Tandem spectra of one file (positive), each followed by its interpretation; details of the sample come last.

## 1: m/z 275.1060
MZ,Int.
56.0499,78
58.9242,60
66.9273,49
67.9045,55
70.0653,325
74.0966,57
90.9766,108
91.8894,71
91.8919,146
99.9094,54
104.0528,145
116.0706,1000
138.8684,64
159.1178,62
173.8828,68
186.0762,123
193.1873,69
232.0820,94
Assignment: Low-mass fragments fit 116.0706 C5H10NO2+, 74.0966 C4H12N+, 70.0653 C4H8N+, 56.0499 C3H6N+. Often a marker: 70.0653 (proline immonium); isomers are possible. Tentative formulas, best first: C11H19N2O4S+, score 0.42. tR 2.4 min.

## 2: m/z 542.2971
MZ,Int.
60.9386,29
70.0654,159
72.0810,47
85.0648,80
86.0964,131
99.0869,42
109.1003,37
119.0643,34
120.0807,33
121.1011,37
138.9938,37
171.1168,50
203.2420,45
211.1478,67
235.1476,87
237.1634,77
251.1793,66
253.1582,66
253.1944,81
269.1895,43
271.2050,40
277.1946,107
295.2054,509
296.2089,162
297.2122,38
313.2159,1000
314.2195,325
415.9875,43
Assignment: Low-mass fragments fit 86.0964 C5H12N+, 85.0648 C5H9O+, 70.0654 C4H8N+. Often a marker: 70.0654 (proline immonium); isomers are possible. tR 2.9 min.

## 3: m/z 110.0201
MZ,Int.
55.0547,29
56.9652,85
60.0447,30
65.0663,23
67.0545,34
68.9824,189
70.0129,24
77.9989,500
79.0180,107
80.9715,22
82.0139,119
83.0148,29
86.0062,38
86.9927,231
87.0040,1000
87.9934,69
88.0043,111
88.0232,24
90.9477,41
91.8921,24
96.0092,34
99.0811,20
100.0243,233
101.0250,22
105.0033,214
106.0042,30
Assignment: Reads as magnesium adduct ion (MgC2H4N3O+). tR 2.5 min.

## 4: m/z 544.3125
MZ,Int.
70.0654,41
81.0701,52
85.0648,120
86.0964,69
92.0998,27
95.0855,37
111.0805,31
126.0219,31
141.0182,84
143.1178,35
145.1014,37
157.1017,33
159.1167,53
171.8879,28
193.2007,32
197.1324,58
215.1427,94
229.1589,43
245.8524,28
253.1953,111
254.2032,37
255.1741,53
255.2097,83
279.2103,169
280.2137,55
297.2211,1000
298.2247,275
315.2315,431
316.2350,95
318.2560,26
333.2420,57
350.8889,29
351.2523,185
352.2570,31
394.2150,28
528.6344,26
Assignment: Ion formula probably C27H46NO10+. This scan alone may not settle the call. tR 3.0 min.
Peak assignments: m/z 81.0701 C6H9+ | m/z 85.0648 C5H9O+ | m/z 141.0182 C6H5O4+ | m/z 159.1167 C12H15+ | m/z 197.1324 C15H17+ | m/z 215.1427 C15H19O+ | m/z 229.1589 C16H21O+ | m/z 253.1953 C19H25+ | m/z 255.1741 C18H23O+ | m/z 279.2103 C21H27+ | m/z 297.2211 C21H29O+ | m/z 315.2315 C21H31O2+ | m/z 333.2420 C21H33O3+ | m/z 351.2523 C21H35O4+
Possible structures for C27H42O10 [M+NH4]+ (probability): CC12CCC(O)CC1CCC1C2CCC2(C)C1CCC2(O)C(=O)COC1OC(C(=O)O)C(O)C(O)C1O: 11% | none of these: 89%

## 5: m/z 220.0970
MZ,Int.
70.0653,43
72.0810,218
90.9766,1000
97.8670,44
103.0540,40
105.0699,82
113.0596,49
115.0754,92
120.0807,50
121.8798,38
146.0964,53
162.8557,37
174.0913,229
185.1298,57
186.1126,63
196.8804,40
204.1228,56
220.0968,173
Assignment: Ion formula probably C12H14NO3+. Some main peaks are unassigned, so the spectrum may be mixed. tR 2.8 min.

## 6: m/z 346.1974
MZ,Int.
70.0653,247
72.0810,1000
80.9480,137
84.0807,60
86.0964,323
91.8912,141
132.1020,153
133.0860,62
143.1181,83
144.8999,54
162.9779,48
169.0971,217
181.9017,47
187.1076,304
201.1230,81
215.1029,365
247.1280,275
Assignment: Tentatively Val-Asp-Ile, CCC(C)C(NC(=O)C(CC(=O)O)NC(=O)C(N)C(C)C)C(=O)O or a related isomer (C15H27N3O6, [M+H]+). Likely class: Polypeptides. tR 2.3 min.
Peak assignments: m/z 70.0653 C4H8N+ | m/z 72.0810 C4H10N+ | m/z 84.0807 C5H10N+ | m/z 86.0964 C5H12N+ | m/z 132.1020 C6H14NO2+ | m/z 133.0860 C6H13O3+ | m/z 143.1181 C7H15N2O+ | m/z 169.0971 C8H13N2O2+ | m/z 187.1076 C8H15N2O3+ | m/z 201.1230 C9H17N2O3+ | m/z 215.1029 C9H15N2O4+ | m/z 247.1280 C10H19N2O5+ loss of C5H9NO
Possible structures for C15H27N3O6 [M+H]+ (probability): Val-Asp-Ile, CCC(C)C(NC(=O)C(CC(=O)O)NC(=O)C(N)C(C)C)C(=O)O: 15% | Val-Asp-Leu, CC(C)CC(NC(=O)C(CC(=O)O)NC(=O)C(N)C(C)C)C(=O)O: 6% | none of these: 79%

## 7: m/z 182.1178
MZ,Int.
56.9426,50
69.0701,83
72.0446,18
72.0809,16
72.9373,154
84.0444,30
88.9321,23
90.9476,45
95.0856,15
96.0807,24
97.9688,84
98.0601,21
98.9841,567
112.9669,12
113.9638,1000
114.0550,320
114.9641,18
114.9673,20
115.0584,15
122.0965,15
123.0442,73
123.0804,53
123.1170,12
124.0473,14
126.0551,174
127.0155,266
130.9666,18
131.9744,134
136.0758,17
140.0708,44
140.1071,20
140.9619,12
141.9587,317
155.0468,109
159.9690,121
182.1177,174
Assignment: The ion is C10H16NO2+. May be an in-source fragment. Some main peaks are unassigned, so the spectrum may be mixed. tR 3.0 min.

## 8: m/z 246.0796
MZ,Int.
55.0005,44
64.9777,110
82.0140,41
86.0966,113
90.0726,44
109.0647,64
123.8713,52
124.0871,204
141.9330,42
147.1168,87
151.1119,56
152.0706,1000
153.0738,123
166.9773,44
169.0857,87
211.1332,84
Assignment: The ion is C10H16NO4S+. This scan alone may not settle the call. tR 2.6 min.
Peak assignments: m/z 86.0966 C5H12N+ | m/z 109.0647 C7H9O+ | m/z 151.1119 C10H15O+ loss of HNO3S | m/z 152.0706 C8H10NO2+ loss of C2H6O2S | m/z 169.0857 C9H13O3+ loss of CH3NOS
Possible structures for C10H15NO4S [M+H]+ (probability): CSCCC(C(=O)O)N1C(=O)CC(C)C1=O: 9% | 2-(2,6-dioxopiperidin-1-yl)-4-methylsulfanylbutanoic acid, CSCCC(C(=O)O)N1C(=O)CCCC1=O: 4% | none of these: 87%

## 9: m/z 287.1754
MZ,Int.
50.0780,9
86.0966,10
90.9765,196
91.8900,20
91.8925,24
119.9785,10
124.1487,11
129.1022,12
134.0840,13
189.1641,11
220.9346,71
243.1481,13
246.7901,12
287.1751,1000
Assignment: Low-mass fragments fit 129.1022 C6H13N2O+, 86.0966 C5H12N+. tR 2.6 min.

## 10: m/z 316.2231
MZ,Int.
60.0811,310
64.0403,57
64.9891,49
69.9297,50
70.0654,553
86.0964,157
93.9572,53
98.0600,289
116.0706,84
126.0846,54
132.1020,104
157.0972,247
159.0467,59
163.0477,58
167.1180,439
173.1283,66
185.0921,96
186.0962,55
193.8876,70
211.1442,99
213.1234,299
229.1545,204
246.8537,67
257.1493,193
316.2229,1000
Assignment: Ion formula probably C15H30N3O4+. tR 2.0 min.
Peak assignments: m/z 60.0811 C3H10N+ | m/z 64.0403 CH6NO2+ | m/z 70.0654 C4H8N+ | m/z 86.0964 C5H12N+ | m/z 98.0600 C5H8NO+ | m/z 116.0706 C5H10NO2+ | m/z 132.1020 C6H14NO2+ | m/z 157.0972 C7H13N2O2+ | m/z 167.1180 C9H15N2O+ | m/z 173.1283 C8H17N2O2+ | m/z 185.0921 C8H13N2O3+ | m/z 211.1442 C11H19N2O2+ | m/z 213.1234 C10H17N2O3+ | m/z 229.1545 C11H21N2O3+ loss of C4H9NO | m/z 257.1493 C12H21N2O4+ loss of C3H9N | m/z 316.2229 precursor

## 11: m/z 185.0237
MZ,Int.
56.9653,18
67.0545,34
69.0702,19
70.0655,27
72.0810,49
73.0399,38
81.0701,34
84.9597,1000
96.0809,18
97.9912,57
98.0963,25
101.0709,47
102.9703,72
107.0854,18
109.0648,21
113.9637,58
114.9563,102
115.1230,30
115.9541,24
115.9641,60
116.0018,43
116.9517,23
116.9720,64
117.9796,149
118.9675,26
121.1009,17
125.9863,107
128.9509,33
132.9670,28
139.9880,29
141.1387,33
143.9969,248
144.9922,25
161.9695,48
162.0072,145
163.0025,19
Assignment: Likely inorganic or metal-containing ion. tR 3.1 min.

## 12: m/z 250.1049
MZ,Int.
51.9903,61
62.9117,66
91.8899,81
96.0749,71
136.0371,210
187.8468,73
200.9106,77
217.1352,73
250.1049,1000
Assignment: Ion C11H17NNaO4+, likely [M+Na]+ of C11H17NO4; structure open. tR 3.1 min.

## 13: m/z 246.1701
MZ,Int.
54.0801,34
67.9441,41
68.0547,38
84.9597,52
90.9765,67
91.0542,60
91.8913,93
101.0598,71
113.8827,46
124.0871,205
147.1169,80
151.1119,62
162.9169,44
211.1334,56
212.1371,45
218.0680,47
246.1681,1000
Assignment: Losses from the precursor: H2O + NH3 to 211.1334. Low-mass fragments fit 124.0871 C6H10N3+, 101.0598 C5H9O2+. tR 2.6 min.

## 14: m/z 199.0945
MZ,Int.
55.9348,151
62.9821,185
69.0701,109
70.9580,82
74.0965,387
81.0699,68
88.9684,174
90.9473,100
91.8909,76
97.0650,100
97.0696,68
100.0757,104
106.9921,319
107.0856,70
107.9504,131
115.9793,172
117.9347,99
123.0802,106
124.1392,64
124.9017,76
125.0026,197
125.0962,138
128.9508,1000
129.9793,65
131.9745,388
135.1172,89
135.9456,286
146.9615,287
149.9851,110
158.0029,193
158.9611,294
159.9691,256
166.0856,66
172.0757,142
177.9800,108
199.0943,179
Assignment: Low-mass fragments fit 123.0802 C8H11O+, 81.0699 C6H9+, 69.0701 C5H9+. tR 3.0 min.

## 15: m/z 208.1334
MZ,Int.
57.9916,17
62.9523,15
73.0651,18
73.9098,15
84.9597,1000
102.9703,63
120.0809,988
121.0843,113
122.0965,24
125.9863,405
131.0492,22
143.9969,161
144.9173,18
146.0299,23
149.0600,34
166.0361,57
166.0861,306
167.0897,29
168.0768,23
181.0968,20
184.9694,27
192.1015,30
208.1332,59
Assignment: Ion formula probably C12H18NO2+. Some main peaks are unassigned, so the spectrum may be mixed. tR 2.8 min.

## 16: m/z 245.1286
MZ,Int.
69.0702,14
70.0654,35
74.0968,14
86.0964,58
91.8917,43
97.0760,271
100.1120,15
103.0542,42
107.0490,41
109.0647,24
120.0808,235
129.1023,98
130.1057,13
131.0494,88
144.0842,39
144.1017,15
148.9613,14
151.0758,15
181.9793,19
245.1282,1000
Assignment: Ion formula probably C14H17N2O2+. tR 2.4 min.
Peak assignments: m/z 69.0702 C5H9+ | m/z 70.0654 C4H8N+ | m/z 74.0968 C4H12N+ | m/z 86.0964 C5H12N+ | m/z 97.0760 C5H9N2+ | m/z 103.0542 C8H7+ | m/z 107.0490 C7H7O+ | m/z 109.0647 C7H9O+ | m/z 120.0808 C8H10N+ | m/z 129.1023 C6H13N2O+ | m/z 131.0494 C9H7O+ | m/z 151.0758 C9H11O2+ loss of C5H6N2 | m/z 245.1282 precursor

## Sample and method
Species: Mus sp.
MS platform: Q Exactive
Preparation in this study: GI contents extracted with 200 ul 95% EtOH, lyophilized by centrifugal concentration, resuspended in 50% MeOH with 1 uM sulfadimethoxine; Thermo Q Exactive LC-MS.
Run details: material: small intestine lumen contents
Data set: Mice GI lumen contents
Tags: Metabolomics, Mice, Mice GI contents
